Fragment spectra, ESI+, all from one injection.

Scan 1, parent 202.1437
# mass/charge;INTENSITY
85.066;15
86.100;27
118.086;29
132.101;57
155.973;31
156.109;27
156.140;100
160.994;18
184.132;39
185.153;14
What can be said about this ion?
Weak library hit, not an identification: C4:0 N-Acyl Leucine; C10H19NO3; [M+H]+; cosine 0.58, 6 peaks. Ranked ion formulas (unconfirmed): C10H20NO3+ 0.92. If right, neutral C10H19NO3, [M+H]+. Assuming C10H20NO3+: fragments: 184.132 C10H18NO2+, 156.140 C9H18NO+, 132.101 C6H14NO2+, 118.086 C5H12NO2+, 85.066 C5H9O+. Precursor loses H2O to 184.132, CH2O2 to 156.140. Elutes at 988 s.

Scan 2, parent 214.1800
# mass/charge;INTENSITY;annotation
81.072;6;
95.086;10;C7H11+
133.098;10;
161.131;47;C12H17+ (2 H2O + NH3 lost)
167.090;11;
178.135;9;
179.144;34;C12H19O+ (H2O + NH3 lost)
196.142;8;
197.152;59;
214.181;100;C12H24NO2+ precursor
Best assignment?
Tentative composition C12H24NO2+. This scan alone may not settle the call. Elutes at 988 s.

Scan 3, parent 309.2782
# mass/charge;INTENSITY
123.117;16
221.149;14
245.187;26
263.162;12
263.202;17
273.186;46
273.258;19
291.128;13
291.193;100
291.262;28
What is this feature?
Tentative composition C20H37O2+. Some main peaks are unassigned, so the spectrum may be mixed. Elutes at 981 s.

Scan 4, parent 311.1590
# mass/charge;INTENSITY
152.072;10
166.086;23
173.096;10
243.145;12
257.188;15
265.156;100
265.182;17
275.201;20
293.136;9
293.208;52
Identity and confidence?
Tentative composition C13H24N2NaO5+. This spectrum alone may not be enough to confirm it. Elutes at 990 s.

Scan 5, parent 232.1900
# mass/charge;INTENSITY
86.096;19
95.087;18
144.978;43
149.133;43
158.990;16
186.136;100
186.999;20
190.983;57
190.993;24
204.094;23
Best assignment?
Small ions: 86.096 C5H12N+. Elutes at 988 s.

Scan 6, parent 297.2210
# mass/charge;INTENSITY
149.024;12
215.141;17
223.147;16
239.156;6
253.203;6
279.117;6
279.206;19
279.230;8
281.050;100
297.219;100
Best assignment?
Likely siloxane background ion. This scan alone may not settle the call. Elutes at 982 s.

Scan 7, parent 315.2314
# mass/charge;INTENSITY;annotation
187.114;7;C13H15O+
203.142;6;C14H19O+
215.141;25;
223.148;21;
229.166;12;
241.161;8;C17H21O+ (C4H10O lost)
279.211;30;C21H27+ (2 H2O lost)
282.058;5;
297.219;100;C21H29O+ (H2O lost)
315.231;90;C21H31O2+ precursor
Identity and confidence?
Likely formula C21H30O2 ([M+H]+, ion C21H31O2+). Elutes at 981 s.
Chance of each structure: 16-Dehydropregnenolone, CC(=O)C1=CCC2C3CC=C4CC(O)CCC4(C)C3CCC12C as [M+H]+, p=0.31; Alfaxalone, CC(=O)C1CCC2C3CCC4CC(O)CCC4(C)C3C(=O)CC12C as [M+H-H2O]+, p=0.10; not listed, p=0.59

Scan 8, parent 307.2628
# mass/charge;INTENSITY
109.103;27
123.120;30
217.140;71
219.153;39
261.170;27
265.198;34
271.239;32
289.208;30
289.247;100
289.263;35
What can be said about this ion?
Composition C20H35O2+; not identified further. Elutes at 981 s.

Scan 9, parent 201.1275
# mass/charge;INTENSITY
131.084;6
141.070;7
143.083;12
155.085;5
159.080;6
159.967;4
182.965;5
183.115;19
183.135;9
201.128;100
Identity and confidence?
Tentative composition C14H17O+. This scan alone may not settle the call. Elutes at 981 s.

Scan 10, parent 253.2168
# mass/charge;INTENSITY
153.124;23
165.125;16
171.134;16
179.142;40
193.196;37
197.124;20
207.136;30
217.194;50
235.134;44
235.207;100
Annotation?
Tentative composition C16H29O2+. Elutes at 977 s.

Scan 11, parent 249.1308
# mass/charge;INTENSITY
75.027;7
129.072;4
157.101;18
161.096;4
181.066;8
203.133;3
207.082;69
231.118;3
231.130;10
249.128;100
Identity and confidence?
Ranked ion formulas (unconfirmed): C15H21OS+ 0.50. Assuming C15H21OS+: assigned ions: 207.082 C12H15OS+, 161.096 C11H13O+, 157.101 C12H13+, 129.072 C7H13S+, 75.027 C3H7S+. Precursor loses C3H6 to 207.082. Elutes at 994 s.

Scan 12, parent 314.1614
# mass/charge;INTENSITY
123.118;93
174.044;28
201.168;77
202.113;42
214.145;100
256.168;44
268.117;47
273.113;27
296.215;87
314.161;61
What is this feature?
Small ions: 123.118 C9H15+. Elutes at 978 s.

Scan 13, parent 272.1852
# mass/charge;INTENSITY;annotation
149.097;16;C10H13O+
191.142;100;C13H19O+ (CH7NO3 lost)
198.090;23;
213.063;21;
214.179;56;C12H24NO2+ (C2H2O2 lost)
216.071;17;
219.136;81;C14H19O2+ (2 H2O + NH3 lost)
226.169;14;
237.147;46;C14H21O3+ (H2O + NH3 lost)
254.175;17;C14H24NO3+ (H2O lost)
What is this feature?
Tentative composition C14H26NO4+. Elutes at 993 s.

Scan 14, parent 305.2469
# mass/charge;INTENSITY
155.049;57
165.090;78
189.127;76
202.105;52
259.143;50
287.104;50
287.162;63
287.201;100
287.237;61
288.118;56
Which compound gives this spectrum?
Tentative composition C20H33O2+. Elutes at 983 s.

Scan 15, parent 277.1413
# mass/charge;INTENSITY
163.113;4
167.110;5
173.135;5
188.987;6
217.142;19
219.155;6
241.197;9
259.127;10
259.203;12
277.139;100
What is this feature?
Composition C14H22NaO4+; not identified further. This ion alone may not settle the call. Elutes at 993 s.

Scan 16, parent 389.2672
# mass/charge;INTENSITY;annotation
202.110;16;
223.057;12;
227.145;8;C16H19O+
335.225;10;C20H31O4+ (C4H6 lost)
335.242;15;
353.249;81;C24H33O2+ (2 H2O lost)
356.080;16;
371.151;8;
371.256;79;C24H35O3+ (H2O lost)
389.266;100;C24H37O4+ precursor
Best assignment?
Tentative composition C24H37O4+. Class: Steroids and steroid derivatives. Elutes at 984 s.
Chance of each structure for C24H36O4 [M+H]+: 3beta-Hydroxy-11-oxo-5beta-chol-8-en-24-oic Acid, CC(CCC(=O)O)C1CCC2C3=C(C(=O)CC21C)C1(C)CCC(O)CC1CC3, p=0.07; 3,12-Diketocholanic acid, CC(CCC(=O)O)C1CCC2C3CCC4CC(=O)CCC4(C)C3CC(=O)C12C, p=0.07; 3alpha-Hydroxy-15-oxo-5beta-chol-8-en-24-oic Acid, CC(CCC(=O)O)C1CC(=O)C2C3=C(CCC21C)C1(C)CCC(O)CC1CC3, p=0.06; not listed, p=0.80

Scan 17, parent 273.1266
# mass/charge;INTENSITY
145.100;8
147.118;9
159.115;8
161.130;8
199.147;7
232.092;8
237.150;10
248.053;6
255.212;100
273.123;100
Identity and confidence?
Precursor loses HCl to 237.150. Elutes at 995 s.

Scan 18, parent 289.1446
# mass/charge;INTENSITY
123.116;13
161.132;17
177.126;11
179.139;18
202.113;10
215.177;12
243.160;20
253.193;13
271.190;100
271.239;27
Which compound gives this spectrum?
Unknown. Elutes at 982 s.

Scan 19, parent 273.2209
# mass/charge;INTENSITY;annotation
159.117;6;C12H15+
161.135;7;
163.151;8;
177.125;5;
195.137;8;
220.143;7;
237.148;30;
255.160;23;
255.210;81;C19H27+ (H2O lost)
273.220;100;C19H29O+ precursor
Annotation?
Likely formula C19H28O ([M+H]+, ion C19H29O+). Class: Steroids and steroid derivatives. Elutes at 992 s.
Chance of each structure: 5a-Androst-3-en-17-one, CC12CCC3C(CCC4C=CCCC43C)C1CCC2=O as [M+H]+, p=0.07; Dihydrotestosterone, CC12CCC3C(CCC4CC(=O)CCC43C)C1CCC2O as [M+H-H2O]+, p=0.05; Androsterone, CC12CCC3C(CCC4CC(O)CCC43C)C1CCC2=O as [M+H-H2O]+, p=0.03; not listed, p=0.85

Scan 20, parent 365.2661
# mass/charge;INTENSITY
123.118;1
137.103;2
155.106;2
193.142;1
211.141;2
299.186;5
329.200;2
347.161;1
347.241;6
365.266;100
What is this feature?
Small ions: 123.118 C9H15+. Elutes at 993 s.

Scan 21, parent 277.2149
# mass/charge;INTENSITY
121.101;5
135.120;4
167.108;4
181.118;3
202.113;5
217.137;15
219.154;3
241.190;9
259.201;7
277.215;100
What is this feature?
Tentative composition C18H29O2+. This ion alone may not settle the call. Elutes at 989 s.

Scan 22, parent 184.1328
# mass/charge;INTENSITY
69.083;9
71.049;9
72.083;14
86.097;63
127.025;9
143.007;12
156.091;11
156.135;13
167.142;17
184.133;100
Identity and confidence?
Tentative composition C10H18NO2+. Elutes at 986 s.

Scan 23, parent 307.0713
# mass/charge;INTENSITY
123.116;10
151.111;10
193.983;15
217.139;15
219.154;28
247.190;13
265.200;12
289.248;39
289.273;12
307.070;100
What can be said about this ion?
Composition C12H16N2NaO4S+; not identified further. This ion alone may not settle the call. Elutes at 981 s.

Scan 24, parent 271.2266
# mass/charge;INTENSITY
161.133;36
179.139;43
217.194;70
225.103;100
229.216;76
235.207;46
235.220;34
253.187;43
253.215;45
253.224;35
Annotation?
Tentative composition C16H31O3+. Elutes at 977 s.

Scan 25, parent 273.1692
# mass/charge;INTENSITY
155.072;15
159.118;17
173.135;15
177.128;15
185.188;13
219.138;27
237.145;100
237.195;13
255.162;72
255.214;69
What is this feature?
Tentative composition C14H25O5+. Elutes at 990 s.

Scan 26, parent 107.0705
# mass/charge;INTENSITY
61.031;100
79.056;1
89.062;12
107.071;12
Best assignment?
Likely formula C4H10O3 ([M+H]+, ion C4H11O3+). Some main peaks are unassigned, so the spectrum may be mixed. Elutes at 992 s.

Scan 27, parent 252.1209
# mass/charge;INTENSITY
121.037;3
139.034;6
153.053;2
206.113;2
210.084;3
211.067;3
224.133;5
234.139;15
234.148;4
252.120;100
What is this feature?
Composition C11H19NNaO4+; not identified further. This ion alone may not settle the call. Elutes at 987 s.

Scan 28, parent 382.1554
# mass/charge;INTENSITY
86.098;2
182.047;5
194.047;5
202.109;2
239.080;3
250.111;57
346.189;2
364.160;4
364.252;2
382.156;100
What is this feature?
Likely formula C16H23N5O4S ([M+H]+, ion C16H24N5O4S+). Elutes at 987 s.
Chance of each structure for C16H23N5O4S [M+H]+: CSc1nc(NCC=C(C)C)c2ncn(C3OC(CO)C(O)C3O)c2n1, p=0.38; C=C(C)CCNc1nc(SC)nc2c1ncn2C1OC(CO)C(O)C1O, p=0.09; C=CCCCCSc1nc(N)c2ncn(C3OC(CO)C(O)C3O)c2n1, p=0.07; CSc1nc2c(NCC=C(C)C)ncnc2n1C1OC(CO)C(O)C1O, p=0.06; not listed, p=0.40

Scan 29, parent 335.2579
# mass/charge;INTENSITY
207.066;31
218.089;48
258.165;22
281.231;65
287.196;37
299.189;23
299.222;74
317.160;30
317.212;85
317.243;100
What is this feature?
Tentative composition C21H35O3+. Elutes at 992 s.

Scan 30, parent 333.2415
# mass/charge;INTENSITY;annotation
215.142;26;C15H19O+
223.146;11;
241.151;8;
255.169;6;
279.212;34;C21H27+ (3 H2O lost)
297.219;100;C21H29O+ (2 H2O lost)
315.149;8;
315.179;7;
315.228;33;
333.241;61;C21H33O3+ precursor
What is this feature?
Likely formula C21H32O3 ([M+H]+, ion C21H33O3+). Class: Steroids and steroid derivatives. Elutes at 983 s.
Chance of each structure for C21H32O3 [M+H]+: 17alpha-hydroxypregnenolone, CC(=O)C1(O)CCC2C3CC=C4CC(O)CCC4(C)C3CCC21C, p=0.11; not listed, p=0.89

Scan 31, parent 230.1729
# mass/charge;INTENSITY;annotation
57.072;2;
71.051;2;
72.083;6;
86.097;14;C5H12N+
118.086;3;
132.102;8;C6H14NO2+ (C6H10O lost)
156.139;10;C9H18NO+ (C3H6O2 lost)
184.133;100;C10H18NO2+ (C2H6O lost)
188.984;4;
212.128;5;
Best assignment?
Likely formula C12H23NO3 ([M+H]+, ion C12H24NO3+). Class: Carboxylic acids and derivatives. Elutes at 984 s.

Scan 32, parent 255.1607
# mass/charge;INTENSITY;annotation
145.101;12;C11H13+
159.116;16;C12H15+ (C2H8O4 lost)
163.074;16;
173.130;25;
191.143;65;C13H19O+ (CH2O2 + H2O lost)
195.133;11;
219.138;97;C14H19O2+ (2 H2O lost)
219.210;8;
237.146;100;
255.161;55;C14H23O4+ precursor
Which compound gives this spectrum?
Likely formula C14H22O4 ([M+H]+, ion C14H23O4+). Elutes at 993 s.

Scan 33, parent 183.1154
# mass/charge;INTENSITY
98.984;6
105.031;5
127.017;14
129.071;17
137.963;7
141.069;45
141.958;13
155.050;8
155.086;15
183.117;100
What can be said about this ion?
Ranked ion formulas (unconfirmed): C14H15+ 0.65. Assuming C14H15+: fragment formulas: 155.086 C12H11+, 141.069 C11H9+, 129.071 C10H9+. Precursor loses C3H6 to 141.069. Elutes at 983 s.

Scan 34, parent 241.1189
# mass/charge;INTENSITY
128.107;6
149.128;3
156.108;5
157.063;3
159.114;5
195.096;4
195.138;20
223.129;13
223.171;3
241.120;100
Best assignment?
No confident match or formula. Elutes at 984 s.

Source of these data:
Organism or sample type: Aspergillus sydowii
MS platform: TripleTOF 5600
Preparation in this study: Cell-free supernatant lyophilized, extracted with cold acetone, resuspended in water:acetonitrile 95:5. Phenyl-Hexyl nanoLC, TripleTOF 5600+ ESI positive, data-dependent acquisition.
Time: 4 days
Strain: EXF-12860
Method: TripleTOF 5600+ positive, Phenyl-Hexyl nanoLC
Material: culture supernatant
Treatment: 1 M NaCl (optimal)
Study: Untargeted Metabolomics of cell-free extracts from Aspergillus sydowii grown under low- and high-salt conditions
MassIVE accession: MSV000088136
